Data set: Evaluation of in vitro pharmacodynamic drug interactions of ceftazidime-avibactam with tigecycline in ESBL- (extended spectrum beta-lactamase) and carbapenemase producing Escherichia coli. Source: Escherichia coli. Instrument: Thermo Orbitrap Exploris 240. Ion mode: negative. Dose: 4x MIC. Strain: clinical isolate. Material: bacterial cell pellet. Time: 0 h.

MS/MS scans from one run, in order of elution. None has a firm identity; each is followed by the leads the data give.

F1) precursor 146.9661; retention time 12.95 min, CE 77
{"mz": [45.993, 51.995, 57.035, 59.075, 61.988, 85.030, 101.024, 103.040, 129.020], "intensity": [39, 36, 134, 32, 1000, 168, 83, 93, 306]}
No formula scored well. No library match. The spectrum may be mixed.

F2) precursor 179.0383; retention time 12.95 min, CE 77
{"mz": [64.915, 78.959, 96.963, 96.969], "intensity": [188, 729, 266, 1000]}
Likely inorganic or metal-containing ion. This scan alone may not settle the call. The spectrum may be mixed.

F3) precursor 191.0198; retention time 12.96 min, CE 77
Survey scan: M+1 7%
{"mz": [83.039, 85.029, 87.009, 111.009], "intensity": [258, 249, 379, 1000], "ion": ["", "C4H5O2-", "C3H3O3-", "C5H3O3- (CH4O4 lost)"]}
[M-H]- of C6H8O7; a weak lead is Citric acid, O=C(O)CC(O)(CC(=O)O)C(=O)O or something close to it.
Ranked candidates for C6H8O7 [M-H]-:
48% Citric acid, O=C(O)CC(O)(CC(=O)O)C(=O)O
10% 2-(dioxiran-3-ylmethyl)-2-hydroxybutanedioic acid, O=C(O)CC(O)(CC1OO1)C(=O)O
4% Glucaro-1,4-lactone, O=C1OC(C(O)C(=O)O)C(O)C1O
38% not listed
